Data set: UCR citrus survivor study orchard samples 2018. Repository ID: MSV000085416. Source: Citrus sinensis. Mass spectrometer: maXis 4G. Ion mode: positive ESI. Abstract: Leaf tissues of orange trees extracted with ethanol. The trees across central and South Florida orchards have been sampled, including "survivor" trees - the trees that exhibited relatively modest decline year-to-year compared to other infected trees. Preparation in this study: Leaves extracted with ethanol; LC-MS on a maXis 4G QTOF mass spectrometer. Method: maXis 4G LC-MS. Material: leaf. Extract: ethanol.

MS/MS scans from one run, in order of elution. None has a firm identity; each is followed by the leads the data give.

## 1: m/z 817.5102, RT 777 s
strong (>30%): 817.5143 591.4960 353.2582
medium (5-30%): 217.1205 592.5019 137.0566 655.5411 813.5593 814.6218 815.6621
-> Ion formula probably C46H73O12+. Another ion of the same compound would help confirm this.

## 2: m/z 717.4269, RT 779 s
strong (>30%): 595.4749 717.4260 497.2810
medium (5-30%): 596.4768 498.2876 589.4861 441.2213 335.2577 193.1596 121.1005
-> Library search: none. Formula: undetermined. Small ions: 121.1005 C9H13+.

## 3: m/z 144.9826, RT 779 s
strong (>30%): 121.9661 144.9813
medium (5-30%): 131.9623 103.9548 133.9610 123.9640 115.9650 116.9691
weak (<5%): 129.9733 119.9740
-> Probably not a sample metabolite as such: iron adduct ion, FeC3H7NO2+. (p = 0.95)

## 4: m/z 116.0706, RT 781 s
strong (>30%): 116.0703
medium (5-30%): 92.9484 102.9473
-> Ion formula probably C5H10NO2+.

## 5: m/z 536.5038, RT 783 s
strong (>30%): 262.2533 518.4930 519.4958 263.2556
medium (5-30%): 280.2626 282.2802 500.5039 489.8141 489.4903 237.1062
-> Likely formula C34H65NO3 ([M+H]+, ion C34H66NO3+). Class: Sphingolipids. (p = 0.98).
Peaks: 262.2533 = C18H32N+; 280.2626 = C18H34NO+; 282.2802 = C18H36NO+; 518.4930 = C34H64NO2+ (loss of H2O)

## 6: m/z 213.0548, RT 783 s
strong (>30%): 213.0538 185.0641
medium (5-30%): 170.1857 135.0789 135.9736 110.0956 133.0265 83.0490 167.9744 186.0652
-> Ion formula probably C13H9O3+. A better scan would help confirm this.

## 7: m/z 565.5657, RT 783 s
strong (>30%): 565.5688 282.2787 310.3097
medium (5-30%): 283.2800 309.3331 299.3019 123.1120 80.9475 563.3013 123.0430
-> Ion formula probably C36H73N2O2+. (p = 0.60).
Structure candidates for C36H72N2O2 [M+H]+, most likely first: N-[2-(hexadecanoylamino)ethyl]octadecanamide, CCCCCCCCCCCCCCCCCC(=O)NCCNC(=O)CCCCCCCCCCCCCCC, p=20%; N-[4-(hexadecanoylamino)butyl]hexadecanamide, CCCCCCCCCCCCCCCC(=O)NCCCCNC(=O)CCCCCCCCCCCCCCC, p=6%; none of these, p=74%
Peaks: 282.2787 = C18H36NO+; 310.3097 = C20H40NO+; 565.5688 = C36H73N2O2+ (precursor)

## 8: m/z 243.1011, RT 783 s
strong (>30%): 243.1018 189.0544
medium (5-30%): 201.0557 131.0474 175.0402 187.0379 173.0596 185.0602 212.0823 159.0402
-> Ion formula C15H15O3+; adduct and structure open. A better scan would help confirm this. (p = 0.96).
Structure candidates, most likely first: Auraptenol, C=C(C)C(O)Cc1c(OC)ccc2ccc(=O)oc12 as [M+H-H2O]+, p=4%; Micromarin F, COc1ccc2ccc(=O)oc2c1CC=C(C)CO as [M+H-H2O]+, p=4%; Meranzin, COc1ccc2ccc(=O)oc2c1CC(O)C(C)(C)O as [M+H-2H2O]+, p=3%; none of these, p=89%
Peaks: 173.0596 = C11H9O2+ (loss of C4H6O); 185.0602 = C12H9O2+ (loss of C3H6O); 189.0544 = C11H9O3+ (loss of C4H6); 201.0557 = C12H9O3+ (loss of C3H6); 243.1018 = C15H15O3+ (precursor)

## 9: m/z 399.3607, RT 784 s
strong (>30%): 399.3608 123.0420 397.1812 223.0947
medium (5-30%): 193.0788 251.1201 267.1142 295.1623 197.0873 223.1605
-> Ion formula C28H47O+; adduct and structure open. A better scan would help confirm this. Some main peaks are unassigned, so the spectrum may be mixed.

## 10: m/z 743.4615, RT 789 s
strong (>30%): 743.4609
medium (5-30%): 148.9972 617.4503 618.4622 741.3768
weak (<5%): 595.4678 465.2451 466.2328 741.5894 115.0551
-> Ion formula probably C41H69NaO8P+. A better scan would help confirm this.

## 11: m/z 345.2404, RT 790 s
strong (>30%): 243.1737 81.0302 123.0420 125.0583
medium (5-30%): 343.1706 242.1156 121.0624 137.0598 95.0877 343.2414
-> Ion formula probably C20H34NaO3+.

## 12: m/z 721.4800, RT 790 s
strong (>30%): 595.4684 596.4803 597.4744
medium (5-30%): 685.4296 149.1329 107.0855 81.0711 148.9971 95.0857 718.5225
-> Likely formula C41H69O8P ([M+H]+, ion C41H70O8P+).

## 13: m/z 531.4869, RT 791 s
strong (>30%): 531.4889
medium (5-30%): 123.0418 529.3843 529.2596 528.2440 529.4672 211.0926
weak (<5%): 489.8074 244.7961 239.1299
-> Ion formula C32H64N2NaO2+; adduct and structure open. Another ion of the same compound would help confirm this.

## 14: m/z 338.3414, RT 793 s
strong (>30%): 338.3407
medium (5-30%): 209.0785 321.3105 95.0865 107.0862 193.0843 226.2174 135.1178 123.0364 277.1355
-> Ion formula probably C22H44NO+. A better scan would help confirm this.

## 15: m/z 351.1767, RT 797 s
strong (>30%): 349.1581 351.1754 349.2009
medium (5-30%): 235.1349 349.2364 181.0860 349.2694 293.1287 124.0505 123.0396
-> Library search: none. Formula: undetermined. Small ions: 124.0505 C5H6N3O+.

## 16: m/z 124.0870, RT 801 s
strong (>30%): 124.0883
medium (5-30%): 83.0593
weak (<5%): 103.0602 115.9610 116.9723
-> Ion formula probably C6H10N3+.

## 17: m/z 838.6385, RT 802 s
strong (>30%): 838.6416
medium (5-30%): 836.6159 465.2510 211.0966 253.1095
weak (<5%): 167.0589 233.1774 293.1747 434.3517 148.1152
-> Ion formula probably C46H89NNaO10+. Another ion of the same compound would help confirm this. (p = 0.74).
Peaks: 211.0966 = C11H15O4+; 233.1774 = C15H23NO+•; 253.1095 = C16H15NO2+•; 293.1747 = C17H25O4+; 838.6416 = C46H89NNaO10+ (precursor)

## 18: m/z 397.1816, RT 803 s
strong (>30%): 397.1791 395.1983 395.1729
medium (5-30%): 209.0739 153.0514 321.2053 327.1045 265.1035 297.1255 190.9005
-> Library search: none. Formula: undetermined.

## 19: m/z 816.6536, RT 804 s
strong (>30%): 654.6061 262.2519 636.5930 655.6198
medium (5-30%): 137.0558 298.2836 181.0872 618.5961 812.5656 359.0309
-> Ion formula probably C46H90NO10+. A better scan would help confirm this.

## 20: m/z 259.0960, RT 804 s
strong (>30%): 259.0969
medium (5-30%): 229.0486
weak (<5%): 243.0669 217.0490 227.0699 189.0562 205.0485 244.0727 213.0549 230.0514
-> Likely formula C15H14O4 ([M+H]+, ion C15H15O4+). (p = 0.88).
Structure candidates for C15H14O4 [M+H]+, most likely first: Xanthoxyletin, COc1c2c(cc3oc(=O)ccc13)OC(C)(C)C=C2, p=24%; 5-Methoxyseselin, COc1cc2c(c3oc(=O)ccc13)C=CC(C)(C)O2, p=7%; none of these, p=69%
Peaks: 205.0485 = C11H9O4+ (loss of C4H6); 213.0549 = C13H9O3+ (loss of C2H6O); 217.0490 = C12H9O4+ (loss of C3H6); 227.0699 = C14H11O3+ (loss of CH4O); 229.0486 = C13H9O4+ (loss of C2H6); 244.0727 = C14H12O4+•; 259.0969 = C15H15O4+ (precursor)

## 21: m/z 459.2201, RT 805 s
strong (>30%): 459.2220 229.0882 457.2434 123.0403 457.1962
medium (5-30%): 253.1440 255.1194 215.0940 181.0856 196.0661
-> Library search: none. Formula: undetermined.

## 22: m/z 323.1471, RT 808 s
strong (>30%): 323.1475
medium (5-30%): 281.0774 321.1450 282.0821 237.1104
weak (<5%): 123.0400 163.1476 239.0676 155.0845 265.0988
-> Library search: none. Formula: undetermined. Small ions: 163.1476 C12H19+.

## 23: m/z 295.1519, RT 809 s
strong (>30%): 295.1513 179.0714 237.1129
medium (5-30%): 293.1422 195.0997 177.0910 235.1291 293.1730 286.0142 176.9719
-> Ion formula probably C14H24NaO5+. A better scan would help confirm this.

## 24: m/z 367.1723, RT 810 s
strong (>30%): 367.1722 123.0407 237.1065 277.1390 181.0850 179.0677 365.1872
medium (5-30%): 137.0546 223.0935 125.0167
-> Ion formula probably C17H28NaO7+. This spectrum alone may not be enough to confirm it.

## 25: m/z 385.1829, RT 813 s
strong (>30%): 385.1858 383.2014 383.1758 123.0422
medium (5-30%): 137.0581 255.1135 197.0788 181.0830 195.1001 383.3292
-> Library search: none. Formula: undetermined.

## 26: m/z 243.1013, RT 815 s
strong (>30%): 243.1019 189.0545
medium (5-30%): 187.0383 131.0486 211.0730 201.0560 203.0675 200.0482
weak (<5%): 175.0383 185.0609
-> Likely formula C15H14O3 ([M+H]+, ion C15H15O3+). Class: Coumarins and derivatives. (p = 0.72).
Structure candidates for C15H16O4 [M+H-H2O]+, most likely first: Auraptenol, C=C(C)C(O)Cc1c(OC)ccc2ccc(=O)oc12, p=14%; Micromarin F, COc1ccc2ccc(=O)oc2c1CC=C(C)CO, p=10%; none of these, p=76%
Peaks: 131.0486 = C9H7O+; 175.0383 = C10H7O3+ (loss of C5H8); 187.0383 = C11H7O3+ (loss of C4H8); 189.0545 = C11H9O3+ (loss of C4H6); 243.1019 = C15H15O3+ (precursor)

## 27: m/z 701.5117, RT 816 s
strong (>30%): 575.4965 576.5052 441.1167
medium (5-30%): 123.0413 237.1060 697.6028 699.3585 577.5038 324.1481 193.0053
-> Likely 1-palmitoyl-2-linoleoyl-glycero-3-phosphoethanol, CCCCCC=CCC=CCCCCCCCC(=O)OC(COC(=O)CCCCCCCCCCCCCCC)COP(=O)(O)OCC or a close isomer (C39H73O8P, [M+H]+).

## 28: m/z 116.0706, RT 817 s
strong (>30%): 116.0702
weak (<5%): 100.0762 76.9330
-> Ion formula C5H10NO2+; adduct and structure open. A better scan would help confirm this.

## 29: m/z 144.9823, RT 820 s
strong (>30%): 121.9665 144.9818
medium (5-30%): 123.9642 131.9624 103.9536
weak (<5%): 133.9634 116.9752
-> Reads as inorganic or metal-containing ion. (p = 0.80)

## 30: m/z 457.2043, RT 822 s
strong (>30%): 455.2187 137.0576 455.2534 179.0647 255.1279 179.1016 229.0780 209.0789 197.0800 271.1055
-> Ion formula probably C20H34NaO10+. This spectrum alone may not be enough to confirm it. Some main peaks are unassigned, so the spectrum may be mixed.
